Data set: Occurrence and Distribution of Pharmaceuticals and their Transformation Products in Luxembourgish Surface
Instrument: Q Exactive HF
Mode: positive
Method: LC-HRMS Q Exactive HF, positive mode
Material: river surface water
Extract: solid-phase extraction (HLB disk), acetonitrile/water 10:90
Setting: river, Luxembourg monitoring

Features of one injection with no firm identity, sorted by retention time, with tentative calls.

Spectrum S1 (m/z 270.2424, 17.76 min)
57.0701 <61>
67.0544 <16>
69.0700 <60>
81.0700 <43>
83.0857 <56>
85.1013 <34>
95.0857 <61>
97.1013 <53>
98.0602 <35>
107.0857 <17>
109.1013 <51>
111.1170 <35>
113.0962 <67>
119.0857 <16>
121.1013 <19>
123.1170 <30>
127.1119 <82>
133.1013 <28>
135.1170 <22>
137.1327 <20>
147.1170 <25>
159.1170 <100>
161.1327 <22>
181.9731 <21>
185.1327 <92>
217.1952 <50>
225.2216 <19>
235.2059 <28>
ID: Best ion formula, uncertain: C16H32NO2+. Another ion of the same compound would help confirm this. Estimated probability 0.82.
Peaks: 57.0701 C4H9+; 67.0544 C5H7+; 69.0700 C5H9+; 81.0700 C6H9+; 83.0857 C6H11+; 85.1013 C6H13+; 95.0857 C7H11+; 97.1013 C7H13+; 98.0602 C5H8NO+; 107.0857 C8H11+; 109.1013 C8H13+; 111.1170 C8H15+; 113.0962 C7H13O+; 119.0857 C9H11+; 121.1013 C9H13+; 123.1170 C9H15+; 127.1119 C8H15O+; 133.1013 C10H13+; 135.1170 C10H15+; 137.1327 C10H17+; 147.1170 C11H15+; 217.1952 C16H25+ (2 H2O + NH3 lost); 225.2216 C15H29O+ (CH3NO lost); 235.2059 C16H27O+ (H2O + NH3 lost)

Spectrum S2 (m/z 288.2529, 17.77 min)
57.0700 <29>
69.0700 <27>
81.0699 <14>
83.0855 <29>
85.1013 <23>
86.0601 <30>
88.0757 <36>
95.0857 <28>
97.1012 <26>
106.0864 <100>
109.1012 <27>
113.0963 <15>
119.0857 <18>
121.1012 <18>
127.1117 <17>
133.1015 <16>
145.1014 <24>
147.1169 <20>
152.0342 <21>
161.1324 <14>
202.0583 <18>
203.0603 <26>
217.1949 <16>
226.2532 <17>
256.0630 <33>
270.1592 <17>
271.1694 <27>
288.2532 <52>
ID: Best ion formula, uncertain: C16H34NO3+. Estimated probability 0.87.
Peaks: 57.0700 C4H9+; 69.0700 C5H9+; 81.0699 C6H9+; 83.0855 C6H11+; 85.1013 C6H13+; 86.0601 C4H8NO+; 88.0757 C4H10NO+; 95.0857 C7H11+; 97.1012 C7H13+; 106.0864 C4H12NO2+; 109.1012 C8H13+; 113.0963 C7H13O+; 119.0857 C9H11+; 121.1012 C9H13+; 127.1117 C8H15O+; 133.1015 C10H13+; 145.1014 C11H13+; 147.1169 C11H15+; 217.1949 C16H25+ (H9NO3 lost); 226.2532 C15H32N+ (CH2O3 lost); 288.2532 precursor
Candidates for C16H33NO3 [M+H]+, with the chance of each: 0.10 Lauryl diethanolamide, CCCCCCCCCCCC(=O)N(CCO)CCO; 0.06 N-[2-(2-hydroxyethoxy)ethyl]dodecanamide, CCCCCCCCCCCC(=O)NCCOCCO; 0.84 other

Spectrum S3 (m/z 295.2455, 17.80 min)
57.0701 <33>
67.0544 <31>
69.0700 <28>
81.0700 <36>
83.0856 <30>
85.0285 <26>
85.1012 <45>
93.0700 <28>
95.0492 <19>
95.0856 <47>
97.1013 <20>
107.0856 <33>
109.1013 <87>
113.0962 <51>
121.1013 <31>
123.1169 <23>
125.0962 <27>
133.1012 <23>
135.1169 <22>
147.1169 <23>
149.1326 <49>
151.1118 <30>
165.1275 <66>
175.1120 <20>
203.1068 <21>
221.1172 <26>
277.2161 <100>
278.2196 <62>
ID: Ion formula C18H32NO2+; adduct and structure open. What was isolated is the M+1 isotope of that ion. Estimated probability 0.95.

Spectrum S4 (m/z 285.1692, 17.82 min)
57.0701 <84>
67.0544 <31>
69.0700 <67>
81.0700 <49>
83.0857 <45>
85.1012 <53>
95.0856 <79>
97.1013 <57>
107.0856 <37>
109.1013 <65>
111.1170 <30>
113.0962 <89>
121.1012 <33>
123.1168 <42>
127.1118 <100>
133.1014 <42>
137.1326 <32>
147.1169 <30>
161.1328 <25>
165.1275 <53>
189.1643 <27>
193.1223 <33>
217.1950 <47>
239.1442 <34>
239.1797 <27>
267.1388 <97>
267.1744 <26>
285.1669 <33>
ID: Precursor loses C6H10O5 to 123.1168. Fragments with one fitting formula: 165.1275 C11H17O+, 161.1328 C12H17+, 147.1169 C11H15+, 137.1326 C10H17+, 133.1014 C10H13+, 127.1118 C8H15O+, 123.1168 C9H15+, 121.1012 C9H13+, 113.0962 C7H13O+, 111.1170 C8H15+, 109.1013 C8H13+, 107.0856 C8H11+, 97.1013 C7H13+, 95.0856 C7H11+, 85.1012 C6H13+, 83.0857 C6H11+, 81.0700 C6H9+, 69.0700 C5H9+, 67.0544 C5H7+, 57.0701 C4H9+.

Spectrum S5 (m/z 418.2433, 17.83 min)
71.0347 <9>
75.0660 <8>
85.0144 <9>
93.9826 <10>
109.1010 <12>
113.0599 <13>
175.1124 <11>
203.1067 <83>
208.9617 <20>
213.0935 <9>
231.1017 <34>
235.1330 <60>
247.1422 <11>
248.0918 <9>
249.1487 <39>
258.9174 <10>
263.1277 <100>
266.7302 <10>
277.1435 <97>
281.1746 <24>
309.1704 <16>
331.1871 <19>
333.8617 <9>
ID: Fragments with one fitting formula: 113.0599 C6H9O2+, 109.1010 C8H13+.

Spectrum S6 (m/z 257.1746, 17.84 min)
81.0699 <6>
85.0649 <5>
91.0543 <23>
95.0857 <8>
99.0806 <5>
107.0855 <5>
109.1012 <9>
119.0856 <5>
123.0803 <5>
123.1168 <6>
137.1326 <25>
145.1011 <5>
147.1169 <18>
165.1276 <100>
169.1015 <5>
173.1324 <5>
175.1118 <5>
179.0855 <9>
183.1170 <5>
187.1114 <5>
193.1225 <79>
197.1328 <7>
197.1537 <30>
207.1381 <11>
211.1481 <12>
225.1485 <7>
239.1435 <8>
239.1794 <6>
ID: Likely formula C14H24O4 ([M+H]+, ion C14H25O4+). Estimated probability 0.87.
Peaks: 81.0699 C6H9+; 85.0649 C5H9O+; 91.0543 C7H7+; 95.0857 C7H11+; 99.0806 C6H11O+; 107.0855 C8H11+; 109.1012 C8H13+; 119.0856 C9H11+; 123.0803 C8H11O+; 123.1168 C9H15+; 137.1326 C10H17+; 145.1011 C11H13+; 147.1169 C11H15+; 165.1276 C11H17O+ (C3H8O3 lost); 169.1015 C13H13+ (CH12O4 lost); 173.1324 C13H17+ (CH8O4 lost); 175.1118 C12H15O+ (C2H10O3 lost); 187.1114 C13H15O+ (CH10O3 lost); 193.1225 C12H17O2+ (C2H8O2 lost); 197.1537 C12H21O2+ (C2H4O2 lost); 207.1381 C13H19O2+ (CH6O2 lost); 225.1485 C13H21O3+ (CH4O lost)

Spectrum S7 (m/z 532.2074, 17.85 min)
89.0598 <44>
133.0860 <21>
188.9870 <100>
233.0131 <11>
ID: Fragments with one fitting formula: 133.0860 C6H13O3+, 89.0598 C4H9O2+. Formula candidates: C20H40NO11P2+ (score 0.36, explains 100%).

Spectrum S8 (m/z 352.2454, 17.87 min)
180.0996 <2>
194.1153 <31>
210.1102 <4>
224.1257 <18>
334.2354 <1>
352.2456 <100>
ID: Best ion formula, uncertain: C18H35NNaO4+. Another ion of the same compound would help confirm this. Estimated probability 0.88.
Peaks: 180.0996 C8H15NNaO2+; 194.1153 C9H17NNaO2+; 210.1102 C9H17NNaO3+; 224.1257 C10H19NNaO3+; 334.2354 C18H33NNaO3+ (H2O lost); 352.2456 precursor

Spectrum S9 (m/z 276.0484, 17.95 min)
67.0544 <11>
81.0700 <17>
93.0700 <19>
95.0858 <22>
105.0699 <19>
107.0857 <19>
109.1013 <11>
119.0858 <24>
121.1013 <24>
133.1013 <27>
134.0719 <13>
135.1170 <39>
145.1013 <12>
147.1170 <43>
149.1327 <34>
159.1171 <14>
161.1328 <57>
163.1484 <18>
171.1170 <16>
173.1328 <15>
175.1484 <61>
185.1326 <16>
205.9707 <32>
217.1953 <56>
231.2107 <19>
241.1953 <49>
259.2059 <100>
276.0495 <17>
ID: Fragments with one fitting formula: 93.0700 C7H9+, 81.0700 C6H9+, 67.0544 C5H7+.

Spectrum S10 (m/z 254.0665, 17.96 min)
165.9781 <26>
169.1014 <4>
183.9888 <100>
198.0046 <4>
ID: Formula candidates: C11H12NO6+ (score 0.55, explains 66%); C12H16NOS2+ (score 0.26, explains 85%); C9H12ClF3N3+ (score 0.14, explains 61%). If right, neutral C11H11NO6, [M+H]+.

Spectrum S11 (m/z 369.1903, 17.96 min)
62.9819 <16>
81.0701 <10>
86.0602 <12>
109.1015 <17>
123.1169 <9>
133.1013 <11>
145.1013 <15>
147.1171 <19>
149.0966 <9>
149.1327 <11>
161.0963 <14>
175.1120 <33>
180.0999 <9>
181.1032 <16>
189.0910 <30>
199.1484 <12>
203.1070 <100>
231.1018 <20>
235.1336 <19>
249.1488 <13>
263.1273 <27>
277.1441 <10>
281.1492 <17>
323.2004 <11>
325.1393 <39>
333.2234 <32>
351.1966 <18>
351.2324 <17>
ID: Best ion formula, uncertain: C19H29O7+. Estimated probability 0.52.
Peaks: 81.0701 C6H9+; 109.1015 C8H13+; 123.1169 C9H15+; 133.1013 C10H13+; 145.1013 C11H13+; 147.1171 C11H15+; 149.0966 C10H13O+; 149.1327 C11H17+; 161.0963 C11H13O+; 175.1120 C12H15O+; 189.0910 C12H13O2+; 199.1484 C15H19+; 203.1070 C13H15O2+; 235.1336 C14H19O3+; 249.1488 C15H21O3+; 263.1273 C15H19O4+; 277.1441 C16H21O4+ (C3H8O3 lost)

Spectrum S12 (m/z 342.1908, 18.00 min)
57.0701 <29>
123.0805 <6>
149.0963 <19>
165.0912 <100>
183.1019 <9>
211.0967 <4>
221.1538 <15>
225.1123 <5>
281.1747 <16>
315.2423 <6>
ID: Likely formula C17H24O6 ([M+NH4]+, ion C17H28NO6+). Estimated probability 0.86.
Peaks: 57.0701 C4H9+; 123.0805 C8H11O+; 149.0963 C10H13O+; 165.0912 C10H13O2+; 183.1019 C10H15O3+; 211.0967 C11H15O4+; 221.1538 C14H21O2+; 225.1123 C12H17O4+; 281.1747 C16H25O4+ (CH3NO2 lost)

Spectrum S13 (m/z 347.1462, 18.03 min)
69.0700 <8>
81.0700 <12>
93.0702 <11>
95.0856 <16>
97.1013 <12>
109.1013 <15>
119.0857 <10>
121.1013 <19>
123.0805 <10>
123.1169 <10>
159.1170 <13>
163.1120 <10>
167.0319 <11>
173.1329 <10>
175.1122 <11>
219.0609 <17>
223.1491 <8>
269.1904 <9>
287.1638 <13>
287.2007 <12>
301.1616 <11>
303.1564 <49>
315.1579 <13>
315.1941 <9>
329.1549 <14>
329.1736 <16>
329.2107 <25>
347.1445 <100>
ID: Best ion formula, uncertain: C17H24NaO6+. Estimated probability 0.84.
Peaks: 69.0700 C5H9+; 81.0700 C6H9+; 93.0702 C7H9+; 95.0856 C7H11+; 97.1013 C7H13+; 109.1013 C8H13+; 119.0857 C9H11+; 121.1013 C9H13+; 123.0805 C8H11O+; 123.1169 C9H15+; 159.1170 C12H15+; 163.1120 C11H15O+; 167.0319 C6H8NaO4+; 173.1329 C13H17+; 175.1122 C12H15O+; 303.1564 C16H24NaO4+ (CO2 lost); 347.1445 precursor

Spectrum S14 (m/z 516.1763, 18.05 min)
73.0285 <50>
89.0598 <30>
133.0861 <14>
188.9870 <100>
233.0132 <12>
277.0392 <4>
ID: Fragments with one fitting formula: 133.0861 C6H13O3+, 89.0598 C4H9O2+, 73.0285 C3H5O2+. Formula candidates: C19H36NO11P2+ (score 0.25, explains 100%).

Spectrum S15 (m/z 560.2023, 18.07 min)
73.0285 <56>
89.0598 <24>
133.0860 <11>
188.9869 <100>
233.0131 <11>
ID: Fragments with one fitting formula: 89.0598 C4H9O2+, 73.0285 C3H5O2+. Formula candidates: C21H40NO12P2+ (score 0.38, explains 100%).

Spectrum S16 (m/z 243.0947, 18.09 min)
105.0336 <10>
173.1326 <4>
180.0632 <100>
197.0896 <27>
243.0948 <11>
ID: [M+H]+ of C8H13F3N2O3; best candidate, uncertain: N(6)-trifluoroacetyl-lysine, NC(CCCCNC(=O)C(F)(F)F)C(=O)O. Likely class: Carboxylic acids and derivatives. Estimated probability 0.60.
Peaks: 105.0336 C7H5O+; 180.0632 C7H9F3NO+ (CH5NO2 lost); 197.0896 C7H12F3N2O+ (CH2O2 lost); 243.0948 precursor
Candidates for C8H13F3N2O3 [M+H]+, with the chance of each: 0.60 N(6)-trifluoroacetyl-lysine, NC(CCCCNC(=O)C(F)(F)F)C(=O)O; 0.40 other

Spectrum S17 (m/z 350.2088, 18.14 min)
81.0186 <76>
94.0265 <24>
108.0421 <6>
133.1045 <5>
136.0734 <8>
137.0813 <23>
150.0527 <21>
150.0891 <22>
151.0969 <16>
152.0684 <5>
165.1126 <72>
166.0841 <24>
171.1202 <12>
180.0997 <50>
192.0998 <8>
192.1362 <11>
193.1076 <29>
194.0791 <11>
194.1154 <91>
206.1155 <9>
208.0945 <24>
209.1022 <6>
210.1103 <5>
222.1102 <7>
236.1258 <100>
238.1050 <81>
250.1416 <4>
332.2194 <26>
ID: Ion formula C18H33KNO3+; adduct and structure open. Another ion of the same compound would help confirm this.

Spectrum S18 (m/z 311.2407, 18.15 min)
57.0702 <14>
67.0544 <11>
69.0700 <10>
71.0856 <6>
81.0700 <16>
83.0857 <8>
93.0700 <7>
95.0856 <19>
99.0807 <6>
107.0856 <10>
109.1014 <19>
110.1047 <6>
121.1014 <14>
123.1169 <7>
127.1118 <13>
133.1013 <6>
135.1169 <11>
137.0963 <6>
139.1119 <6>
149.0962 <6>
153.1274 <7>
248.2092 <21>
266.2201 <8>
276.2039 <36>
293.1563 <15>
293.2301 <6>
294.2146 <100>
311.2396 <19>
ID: Best ion formula, uncertain: C18H32NO3+. What was isolated is the M+1 isotope of that ion.

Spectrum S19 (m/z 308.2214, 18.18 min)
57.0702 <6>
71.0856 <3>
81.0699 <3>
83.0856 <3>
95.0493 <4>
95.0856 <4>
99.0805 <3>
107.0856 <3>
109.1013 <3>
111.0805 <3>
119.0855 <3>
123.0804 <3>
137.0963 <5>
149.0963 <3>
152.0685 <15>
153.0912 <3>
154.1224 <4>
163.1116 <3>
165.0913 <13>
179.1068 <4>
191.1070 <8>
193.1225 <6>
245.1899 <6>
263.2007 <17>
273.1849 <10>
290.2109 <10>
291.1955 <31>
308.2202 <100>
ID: Precursor loses NH3 to 291.1955, H2O to 290.2109, H2O + NH3 to 273.1849, CH3NO to 263.2007. Fragments with one fitting formula: 149.0963 C10H13O+, 137.0963 C9H13O+, 119.0855 C9H11+, 109.1013 C8H13+, 107.0856 C8H11+, 99.0805 C6H11O+, 95.0856 C7H11+, 95.0493 C6H7O+, 83.0856 C6H11+, 81.0699 C6H9+, 71.0856 C5H11+, 57.0702 C4H9+.
